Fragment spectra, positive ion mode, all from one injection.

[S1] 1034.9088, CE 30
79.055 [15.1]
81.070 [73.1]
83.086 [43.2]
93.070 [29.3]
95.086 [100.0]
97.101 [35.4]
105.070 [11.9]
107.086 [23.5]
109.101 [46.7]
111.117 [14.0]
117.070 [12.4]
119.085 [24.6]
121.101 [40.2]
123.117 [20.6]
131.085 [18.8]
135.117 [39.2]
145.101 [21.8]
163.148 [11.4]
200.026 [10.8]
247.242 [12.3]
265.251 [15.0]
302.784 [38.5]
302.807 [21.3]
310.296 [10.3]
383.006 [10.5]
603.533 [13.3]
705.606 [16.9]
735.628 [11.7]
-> Ion formula probably C67H120NO6+. Observed at 21.3 min.
Annotated peaks: 79.055: C6H7+; 81.070: C6H9+; 83.086: C6H11+; 93.070: C7H9+; 95.086: C7H11+; 97.101: C7H13+; 105.070: C8H9+; 107.086: C8H11+; 109.101: C8H13+; 111.117: C8H15+; 117.070: C9H9+; 119.085: C9H11+; 121.101: C9H13+; 123.117: C9H15+; 131.085: C10H11+; 135.117: C10H15+; 145.101: C11H13+; 163.148: C12H19+; 247.242: C18H31+; 705.606: C44H81O6+; 735.628: C49H83O4+

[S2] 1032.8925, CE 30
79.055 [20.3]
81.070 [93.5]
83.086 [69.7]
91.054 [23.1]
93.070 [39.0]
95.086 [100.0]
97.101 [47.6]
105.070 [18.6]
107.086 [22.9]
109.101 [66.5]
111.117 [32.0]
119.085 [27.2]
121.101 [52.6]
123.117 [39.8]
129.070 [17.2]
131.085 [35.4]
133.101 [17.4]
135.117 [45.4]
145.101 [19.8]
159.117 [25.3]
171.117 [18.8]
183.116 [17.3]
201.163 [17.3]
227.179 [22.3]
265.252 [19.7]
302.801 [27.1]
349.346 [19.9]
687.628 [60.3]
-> No annotation. Observed at 21.3 min.

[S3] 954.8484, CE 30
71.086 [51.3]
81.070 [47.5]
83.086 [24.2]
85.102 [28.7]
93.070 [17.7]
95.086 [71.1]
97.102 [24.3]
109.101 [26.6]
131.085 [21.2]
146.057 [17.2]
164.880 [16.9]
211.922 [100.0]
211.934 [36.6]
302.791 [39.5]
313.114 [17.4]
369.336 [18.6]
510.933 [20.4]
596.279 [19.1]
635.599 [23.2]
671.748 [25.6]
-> Unassigned. Observed at 21.3 min.

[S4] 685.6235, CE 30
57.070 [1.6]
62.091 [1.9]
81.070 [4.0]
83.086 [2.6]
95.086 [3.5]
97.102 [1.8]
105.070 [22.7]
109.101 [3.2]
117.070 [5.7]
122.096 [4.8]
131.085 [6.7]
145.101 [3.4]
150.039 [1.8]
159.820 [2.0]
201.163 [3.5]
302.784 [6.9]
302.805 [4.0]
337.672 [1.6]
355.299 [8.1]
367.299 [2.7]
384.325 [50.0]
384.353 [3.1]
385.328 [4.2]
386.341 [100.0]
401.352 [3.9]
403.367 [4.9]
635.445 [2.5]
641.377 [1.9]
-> Ion formula probably C44H81N2O3+. Observed at 21.4 min.

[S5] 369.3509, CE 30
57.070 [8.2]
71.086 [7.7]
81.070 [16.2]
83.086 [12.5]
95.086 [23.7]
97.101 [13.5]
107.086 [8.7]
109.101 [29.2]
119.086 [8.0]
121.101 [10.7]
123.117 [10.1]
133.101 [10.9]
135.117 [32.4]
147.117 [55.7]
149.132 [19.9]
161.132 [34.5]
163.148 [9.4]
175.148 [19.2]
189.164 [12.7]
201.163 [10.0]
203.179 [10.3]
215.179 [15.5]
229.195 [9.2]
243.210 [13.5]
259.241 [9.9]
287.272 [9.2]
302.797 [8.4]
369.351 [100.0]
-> Tentatively Cholesterol, CC(C)CCCC(C)C1CCC2C3CC=C4CC(O)CCC4(C)C3CCC12C or a related isomer (C27H46O, [M+H-H2O]+). Likely class: Steroids and steroid derivatives. (p = 0.60). Observed at 21.4 min.
Candidates for C27H46O [M+H-H2O]+, with the chance of each: Cholesterol, CC(C)CCCC(C)C1CCC2C3CC=C4CC(O)CCC4(C)C3CCC12C: 30%; other: 70%
Annotated peaks: 57.070: C4H9+; 71.086: C5H11+; 81.070: C6H9+; 83.086: C6H11+; 95.086: C7H11+; 97.101: C7H13+; 107.086: C8H11+; 109.101: C8H13+; 119.086: C9H11+; 121.101: C9H13+; 123.117: C9H15+; 133.101: C10H13+; 135.117: C10H15+; 147.117: C11H15+; 149.132: C11H17+; 161.132: C12H17+; 163.148: C12H19+; 175.148: C13H19+; 189.164: C14H21+; 201.163: C15H21+; 203.179: C15H23+; 215.179: C16H23+; 229.195: C17H25+; 369.351: precursor

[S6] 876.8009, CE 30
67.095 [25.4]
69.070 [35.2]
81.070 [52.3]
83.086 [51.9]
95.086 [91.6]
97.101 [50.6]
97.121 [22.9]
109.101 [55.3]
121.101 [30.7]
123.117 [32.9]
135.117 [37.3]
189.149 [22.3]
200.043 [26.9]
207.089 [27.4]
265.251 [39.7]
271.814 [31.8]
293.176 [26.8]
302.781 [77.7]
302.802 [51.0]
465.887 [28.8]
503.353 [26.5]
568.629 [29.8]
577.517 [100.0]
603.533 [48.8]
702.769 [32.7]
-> Ion formula C55H106NO6+; adduct and structure open. Observed at 21.4 min.

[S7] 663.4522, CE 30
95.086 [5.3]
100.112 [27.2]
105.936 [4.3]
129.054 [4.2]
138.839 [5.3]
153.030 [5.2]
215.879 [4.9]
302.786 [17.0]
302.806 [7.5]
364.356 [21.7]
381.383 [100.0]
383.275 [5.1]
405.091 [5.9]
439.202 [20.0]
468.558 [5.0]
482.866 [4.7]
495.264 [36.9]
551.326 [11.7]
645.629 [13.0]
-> Not annotated. Observed at 21.4 min.

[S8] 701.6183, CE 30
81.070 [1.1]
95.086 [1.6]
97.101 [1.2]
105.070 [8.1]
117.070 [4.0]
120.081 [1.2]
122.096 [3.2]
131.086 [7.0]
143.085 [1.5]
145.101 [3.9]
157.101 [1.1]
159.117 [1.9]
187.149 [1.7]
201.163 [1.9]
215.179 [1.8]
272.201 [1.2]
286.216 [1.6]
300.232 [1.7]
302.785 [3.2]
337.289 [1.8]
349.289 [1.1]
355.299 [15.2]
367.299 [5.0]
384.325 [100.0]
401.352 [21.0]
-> Ion formula probably C44H81N2O4+. Likely class: Fatty Acyls. (p = 0.67). Observed at 21.4 min.
Candidates for C44H80N2O4 [M+H]+, with the chance of each: CCCCCCC(O)CCCCCCCCCCC(=O)NCc1cccc(CNC(=O)CCCCCCCCCCC(O)CCCCCC)c1: 51%; other: 49%
Annotated peaks: 105.070: C8H9+; 131.086: C10H11+

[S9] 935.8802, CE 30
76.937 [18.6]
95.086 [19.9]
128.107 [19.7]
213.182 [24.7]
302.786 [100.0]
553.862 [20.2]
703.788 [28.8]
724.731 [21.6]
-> No annotation. Observed at 21.4 min.

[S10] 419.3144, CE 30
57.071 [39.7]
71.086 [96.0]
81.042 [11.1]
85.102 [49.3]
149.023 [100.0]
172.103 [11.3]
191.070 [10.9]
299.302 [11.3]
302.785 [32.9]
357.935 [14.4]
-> Likely formula C26H42O4 ([M+H]+, ion C26H43O4+). Likely class: Benzene and substituted derivatives. (p = 0.95). Observed at 21.4 min.
Candidates for C26H42O4 [M+H]+, with the chance of each: Diisononyl phthalate, CC(C)CCCCCCOC(=O)c1ccccc1C(=O)OCCCCCCC(C)C: 30%; Bis(3,5,5-trimethylhexyl) phthalate, CC(CCOC(=O)c1ccccc1C(=O)OCCC(C)CC(C)(C)C)CC(C)(C)C: 5%; bis(2,4-dimethylheptyl) benzene-1,2-dicarboxylate, CCCC(C)CC(C)COC(=O)c1ccccc1C(=O)OCC(C)CC(C)CCC: 3%; other: 62%
Annotated peaks: 57.071: C4H9+; 71.086: C5H11+; 85.102: C6H13+; 149.023: C8H5O3+; 191.070: C11H11O3+

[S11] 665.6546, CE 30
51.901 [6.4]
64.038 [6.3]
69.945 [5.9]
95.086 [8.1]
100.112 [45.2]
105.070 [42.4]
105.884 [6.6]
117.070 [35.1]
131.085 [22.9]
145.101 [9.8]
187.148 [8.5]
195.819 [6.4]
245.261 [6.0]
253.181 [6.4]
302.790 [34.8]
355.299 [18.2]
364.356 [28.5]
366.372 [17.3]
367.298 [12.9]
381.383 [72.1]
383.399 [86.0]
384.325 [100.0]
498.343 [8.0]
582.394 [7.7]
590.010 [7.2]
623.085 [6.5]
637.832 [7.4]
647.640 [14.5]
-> Ion formula probably C42H85N2O3+. The spectrum may be mixed. Observed at 21.4 min.

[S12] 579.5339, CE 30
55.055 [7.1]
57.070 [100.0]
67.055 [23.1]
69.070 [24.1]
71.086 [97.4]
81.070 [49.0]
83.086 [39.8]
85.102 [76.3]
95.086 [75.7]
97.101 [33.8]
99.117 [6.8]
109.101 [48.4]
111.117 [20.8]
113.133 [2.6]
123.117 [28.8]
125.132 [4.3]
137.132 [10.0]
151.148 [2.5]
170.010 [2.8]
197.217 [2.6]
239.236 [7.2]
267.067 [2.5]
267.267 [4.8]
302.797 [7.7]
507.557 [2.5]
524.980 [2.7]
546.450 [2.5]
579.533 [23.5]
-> Likely formula C37H72O5 ([M+H-H2O]+, ion C37H71O4+). Likely class: Glycerolipids. (p = 0.86). Observed at 21.5 min.
Annotated peaks: 55.055: C4H7+; 57.070: C4H9+; 67.055: C5H7+; 69.070: C5H9+; 71.086: C5H11+; 81.070: C6H9+; 83.086: C6H11+; 85.102: C6H13+; 95.086: C7H11+; 97.101: C7H13+; 99.117: C7H15+; 109.101: C8H13+; 111.117: C8H15+; 123.117: C9H15+; 125.132: C9H17+; 137.132: C10H17+; 579.533: precursor

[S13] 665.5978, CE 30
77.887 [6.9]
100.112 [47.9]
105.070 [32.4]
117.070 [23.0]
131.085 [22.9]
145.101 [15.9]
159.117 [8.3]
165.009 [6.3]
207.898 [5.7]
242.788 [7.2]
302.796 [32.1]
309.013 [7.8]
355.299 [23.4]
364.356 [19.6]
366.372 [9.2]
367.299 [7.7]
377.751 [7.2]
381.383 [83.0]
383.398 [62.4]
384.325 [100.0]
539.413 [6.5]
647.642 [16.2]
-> Unknown. Observed at 21.5 min.

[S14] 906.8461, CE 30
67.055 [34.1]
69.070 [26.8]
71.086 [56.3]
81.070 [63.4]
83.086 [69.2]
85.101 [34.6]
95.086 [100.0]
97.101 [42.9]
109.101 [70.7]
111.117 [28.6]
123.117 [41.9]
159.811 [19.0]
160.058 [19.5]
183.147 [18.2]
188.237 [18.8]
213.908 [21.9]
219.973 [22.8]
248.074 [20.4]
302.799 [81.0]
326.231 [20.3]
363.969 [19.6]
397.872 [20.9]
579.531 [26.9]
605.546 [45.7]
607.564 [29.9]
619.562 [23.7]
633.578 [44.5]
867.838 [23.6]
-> Ion formula probably C57H112NO6+. Observed at 21.5 min.
Annotated peaks: 67.055: C5H7+; 69.070: C5H9+; 71.086: C5H11+; 81.070: C6H9+; 83.086: C6H11+; 85.101: C6H13+; 95.086: C7H11+; 97.101: C7H13+; 109.101: C8H13+; 111.117: C8H15+; 123.117: C9H15+; 867.838: C55H111O6+ (loss of C2HN)

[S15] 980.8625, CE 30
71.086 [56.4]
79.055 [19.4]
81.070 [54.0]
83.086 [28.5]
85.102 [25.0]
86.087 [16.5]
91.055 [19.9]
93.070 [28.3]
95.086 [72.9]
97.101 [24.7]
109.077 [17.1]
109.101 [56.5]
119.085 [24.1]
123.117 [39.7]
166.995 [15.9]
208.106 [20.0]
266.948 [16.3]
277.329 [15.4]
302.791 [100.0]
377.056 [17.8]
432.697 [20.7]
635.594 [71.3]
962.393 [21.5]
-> Ion formula C63H114NO6+; adduct and structure open. (p = 1.00). Observed at 21.5 min.
Annotated peaks: 71.086: C5H11+; 79.055: C6H7+; 81.070: C6H9+; 83.086: C6H11+; 85.102: C6H13+; 91.055: C7H7+; 93.070: C7H9+; 95.086: C7H11+; 97.101: C7H13+; 109.101: C8H13+; 119.085: C9H11+; 123.117: C9H15+

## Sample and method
MS platform: Thermo Q Exactive HF-X Orbitrap
Study design: Hep3B liver cells expressing wild type or I148M mutant PNPLA3 were grown with or without oleic acid to study effects on the cellular lipidome. The design crosses genotype with oleic acid supplementation, with three biological replicates and technical injections each.
Run details: run type: pooled QC; method: data-dependent MS2, positive mode; material: Hep3B Cells; chromatography: Reversed phase; Thermo Accucore C30 (150 x 2.1mm,2.6um)
Dataset: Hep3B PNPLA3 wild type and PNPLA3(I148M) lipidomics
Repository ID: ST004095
